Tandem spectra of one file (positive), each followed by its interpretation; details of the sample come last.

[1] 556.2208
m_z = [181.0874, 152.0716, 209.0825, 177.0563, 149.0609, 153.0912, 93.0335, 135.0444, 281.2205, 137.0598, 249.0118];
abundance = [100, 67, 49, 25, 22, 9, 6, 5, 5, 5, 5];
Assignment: By mass alone: 153.0912 C9H13O2+, 137.0598 C8H9O2+, 93.0335 C6H5O+. Formula: undetermined. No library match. Retention 330 s.

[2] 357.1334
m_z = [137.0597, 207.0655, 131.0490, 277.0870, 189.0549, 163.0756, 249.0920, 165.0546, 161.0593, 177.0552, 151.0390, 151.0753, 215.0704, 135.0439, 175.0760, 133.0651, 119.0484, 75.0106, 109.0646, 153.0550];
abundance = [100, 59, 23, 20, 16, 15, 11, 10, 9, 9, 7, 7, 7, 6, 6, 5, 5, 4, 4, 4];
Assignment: C20H21O6+; most likely C20H20O6 as [M+H]+. No structure assigned. Estimated probability 0.70. Retention 327 s.
Peak assignments: 215.0704 = C13H11O3+; 207.0655 = C11H11O4+; 189.0549 = C11H9O3+; 177.0552 = C10H9O3+; 175.0760 = C11H11O2+; 165.0546 = C9H9O3+; 163.0756 = C10H11O2+; 161.0593 = C10H9O2+; 151.0753 = C9H11O2+; 151.0390 = C8H7O3+; 137.0597 = C8H9O2+; 135.0439 = C8H7O2+; 133.0651 = C9H9O+; 131.0490 = C9H7O+; 119.0484 = C8H7O+; 109.0646 = C7H9O+

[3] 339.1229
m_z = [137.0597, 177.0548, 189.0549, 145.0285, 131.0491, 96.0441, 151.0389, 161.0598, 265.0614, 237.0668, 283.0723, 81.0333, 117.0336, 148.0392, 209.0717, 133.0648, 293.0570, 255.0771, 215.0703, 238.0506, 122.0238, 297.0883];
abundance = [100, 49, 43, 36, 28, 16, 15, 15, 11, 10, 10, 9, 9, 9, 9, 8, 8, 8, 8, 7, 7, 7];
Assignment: C20H19O5+; most likely C20H18O5 as [M+H]+. No structure assigned. Estimated probability 0.80. Retention 327 s.
Peak assignments: 215.0703 = C13H11O3+; 189.0549 = C11H9O3+; 177.0548 = C10H9O3+; 161.0598 = C10H9O2+; 151.0389 = C8H7O3+; 145.0285 = C9H5O2+; 137.0597 = C8H9O2+; 133.0648 = C9H9O+; 131.0491 = C9H7O+; 117.0336 = C8H5O+; 81.0333 = C5H5O+

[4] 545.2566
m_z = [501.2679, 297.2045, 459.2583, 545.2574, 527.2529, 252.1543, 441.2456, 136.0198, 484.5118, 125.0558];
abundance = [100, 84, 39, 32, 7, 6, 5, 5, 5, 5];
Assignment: C24H42NaO12+; most likely C24H42O12 as [M+Na]+. No structure assigned. Another ion of the same compound would help confirm this. Estimated probability 0.72. Retention 322 s.
Peak assignments: 545.2574 = precursor; 501.2679 = C23H42NaO10+; 459.2583 = C23H39O9+; 441.2456 = C21H38NaO8+

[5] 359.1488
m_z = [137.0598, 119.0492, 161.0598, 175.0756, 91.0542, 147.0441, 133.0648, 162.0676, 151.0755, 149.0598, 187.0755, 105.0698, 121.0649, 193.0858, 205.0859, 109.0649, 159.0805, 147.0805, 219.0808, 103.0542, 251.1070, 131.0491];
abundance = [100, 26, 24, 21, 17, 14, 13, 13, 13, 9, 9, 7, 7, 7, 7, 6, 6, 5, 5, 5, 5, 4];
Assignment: Tentatively COc1cc(C(O)C(CO)Oc2ccc(C=CCO)cc2OC)ccc1O (C20H24O7, [M+H-H2O]+). Estimated probability 0.58. Retention 308 s.
Structure candidates for C20H24O7 [M+H-H2O]+, most likely first: COc1cc(C(O)C(CO)Oc2ccc(C=CCO)cc2OC)ccc1O: 0.58; not listed: 0.42
Peak assignments: 251.1070 = C17H15O2+; 205.0859 = C12H13O3+; 193.0858 = C11H13O3+; 187.0755 = C12H11O2+; 175.0756 = C11H11O2+; 162.0676 = C10H10O2+•; 161.0598 = C10H9O2+; 159.0805 = C11H11O+; 151.0755 = C9H11O2+; 149.0598 = C9H9O2+; 147.0805 = C10H11O+; 147.0441 = C9H7O2+; 137.0598 = C8H9O2+; 133.0648 = C9H9O+; 131.0491 = C9H7O+; 121.0649 = C8H9O+; 119.0492 = C8H7O+; 109.0649 = C7H9O+; 105.0698 = C8H9+; 103.0542 = C8H7+; 91.0542 = C7H7+

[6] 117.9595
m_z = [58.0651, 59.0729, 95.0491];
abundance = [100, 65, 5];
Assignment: Formula: undetermined. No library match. Retention 319 s.

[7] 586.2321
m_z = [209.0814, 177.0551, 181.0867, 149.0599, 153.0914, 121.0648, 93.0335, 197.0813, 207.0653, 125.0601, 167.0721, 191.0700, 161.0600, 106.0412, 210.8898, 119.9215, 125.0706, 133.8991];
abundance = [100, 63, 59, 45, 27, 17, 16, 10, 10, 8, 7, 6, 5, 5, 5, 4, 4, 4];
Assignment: By mass alone: 153.0914 C9H13O2+, 125.0601 C7H9O2+, 121.0648 C8H9O+, 93.0335 C6H5O+. Formula candidates: C34H33N3NaO5+ (score 0.14, explains 88%). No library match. Retention 322 s.

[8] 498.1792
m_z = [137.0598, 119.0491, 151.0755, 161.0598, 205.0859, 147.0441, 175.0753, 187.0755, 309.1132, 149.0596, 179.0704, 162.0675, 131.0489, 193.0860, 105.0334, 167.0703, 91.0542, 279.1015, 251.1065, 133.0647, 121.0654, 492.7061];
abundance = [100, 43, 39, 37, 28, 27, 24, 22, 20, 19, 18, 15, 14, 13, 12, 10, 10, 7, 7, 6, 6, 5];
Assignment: By mass alone: 167.0703 C9H11O3+, 151.0755 C9H11O2+, 137.0598 C8H9O2+, 91.0542 C7H7+. Formula candidates: C30H25N3NaO3+ (score 0.09, explains 100%). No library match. Retention 309 s.

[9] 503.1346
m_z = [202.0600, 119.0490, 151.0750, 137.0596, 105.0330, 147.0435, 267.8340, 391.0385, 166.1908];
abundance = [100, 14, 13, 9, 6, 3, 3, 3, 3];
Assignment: Formula: undetermined. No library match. Retention 309 s.

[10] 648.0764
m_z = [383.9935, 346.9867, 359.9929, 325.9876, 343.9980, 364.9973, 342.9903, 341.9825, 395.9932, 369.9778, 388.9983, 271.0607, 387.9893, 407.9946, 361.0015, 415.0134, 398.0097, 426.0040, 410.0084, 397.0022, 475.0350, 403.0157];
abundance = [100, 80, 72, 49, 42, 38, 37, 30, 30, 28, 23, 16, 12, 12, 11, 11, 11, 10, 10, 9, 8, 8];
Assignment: Formula: undetermined. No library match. Retention 331 s.

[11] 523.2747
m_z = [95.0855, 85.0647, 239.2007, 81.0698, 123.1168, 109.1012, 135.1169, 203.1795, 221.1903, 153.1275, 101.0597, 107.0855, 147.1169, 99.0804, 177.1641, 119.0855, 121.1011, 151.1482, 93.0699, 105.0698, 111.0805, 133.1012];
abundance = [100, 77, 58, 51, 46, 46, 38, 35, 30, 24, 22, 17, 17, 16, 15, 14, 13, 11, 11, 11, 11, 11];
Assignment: Best ion formula, uncertain: C24H43O12+. Estimated probability 0.78. Retention 322 s.
Peak assignments: 239.2007 = C15H27O2+; 221.1903 = C15H25O+; 203.1795 = C15H23+; 177.1641 = C13H21+; 153.1275 = C10H17O+; 151.1482 = C11H19+; 147.1169 = C11H15+; 135.1169 = C10H15+; 133.1012 = C10H13+; 123.1168 = C9H15+; 121.1011 = C9H13+; 119.0855 = C9H11+; 111.0805 = C7H11O+; 109.1012 = C8H13+; 107.0855 = C8H11+; 105.0698 = C8H9+; 101.0597 = C5H9O2+; 99.0804 = C6H11O+; 95.0855 = C7H11+; 93.0699 = C7H9+; 85.0647 = C5H9O+; 81.0698 = C6H9+

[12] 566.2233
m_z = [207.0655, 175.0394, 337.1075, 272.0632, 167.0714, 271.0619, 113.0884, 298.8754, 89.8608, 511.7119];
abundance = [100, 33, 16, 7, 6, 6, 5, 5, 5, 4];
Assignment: Best ion formula, uncertain: C27H36NO12+. Estimated probability 0.71. Retention 325 s.
Structure candidates for C27H32O12 [M+NH4]+, most likely first: C=CCc1cc(OC)c(O)c(OC2OC(COC(=O)C=Cc3cc(OC)c(O)c(OC)c3)C(O)C(O)C2O)c1: 0.17; not listed: 0.83
Peak assignments: 207.0655 = C11H11O4+; 175.0394 = C10H7O3+

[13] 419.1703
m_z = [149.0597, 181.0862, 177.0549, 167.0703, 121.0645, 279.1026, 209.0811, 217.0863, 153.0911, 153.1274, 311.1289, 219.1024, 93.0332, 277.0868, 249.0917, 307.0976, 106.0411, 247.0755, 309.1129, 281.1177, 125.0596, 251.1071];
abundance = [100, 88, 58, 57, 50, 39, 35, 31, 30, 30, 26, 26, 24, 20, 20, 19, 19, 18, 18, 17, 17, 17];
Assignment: C22H27O8+; most likely C22H26O8 as [M+H]+. No structure assigned. Estimated probability 0.76. Retention 321 s.
Structure candidates, most likely first: syringaresinol, COc1cc(C2OCC3C(c4cc(OC)c(O)c(OC)c4)OCC23)cc(OC)c1O as [M+H]+: 0.20; COC1=CC(=CC(CO)C(C=C2C=C(OC)C(=O)C(OC)=C2)CO)C=C(OC)C1=O as [M+H]+: 0.13; COc1cc(C(O)C(CO)Oc2c(OC)cc(C=CCO)cc2OC)cc(OC)c1O as [M+H-H2O]+: 0.03; not listed: 0.64
Peak assignments: 309.1129 = C19H17O4+; 281.1177 = C18H17O3+; 251.1071 = C17H15O2+; 217.0863 = C13H13O3+; 209.0811 = C11H13O4+; 181.0862 = C10H13O3+; 177.0549 = C10H9O3+; 167.0703 = C9H11O3+; 153.1274 = C10H17O+; 153.0911 = C9H13O2+; 149.0597 = C9H9O2+; 125.0596 = C7H9O2+; 121.0645 = C8H9O+; 106.0411 = C7H6O+•; 93.0332 = C6H5O+

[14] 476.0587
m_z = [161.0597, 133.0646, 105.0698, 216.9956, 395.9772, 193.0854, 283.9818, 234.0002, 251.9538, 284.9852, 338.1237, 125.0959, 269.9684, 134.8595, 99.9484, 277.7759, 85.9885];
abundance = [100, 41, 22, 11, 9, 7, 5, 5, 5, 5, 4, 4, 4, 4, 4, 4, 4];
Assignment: By mass alone: 105.0698 C8H9+. Formula candidates: C20H18N3O7S2+ (score 0.50, explains 75%). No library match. Retention 321 s.

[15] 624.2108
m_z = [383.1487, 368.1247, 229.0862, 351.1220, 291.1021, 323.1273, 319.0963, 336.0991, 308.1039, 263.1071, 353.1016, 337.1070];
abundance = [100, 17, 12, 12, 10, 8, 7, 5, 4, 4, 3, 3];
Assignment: Formula candidates: C31H35N3O9P+ (score 0.17, explains 97%). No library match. Retention 309 s.

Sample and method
Organism or sample type: Piper
Mass spectrometer: Orbitrap ID-X
Preparation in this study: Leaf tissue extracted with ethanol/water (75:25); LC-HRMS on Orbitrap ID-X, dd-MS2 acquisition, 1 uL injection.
Extract: ethanol/water 75:25
Method: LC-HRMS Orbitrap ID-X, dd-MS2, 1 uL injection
Material: leaf
Study: Piper Plants LC-HRMS Screening
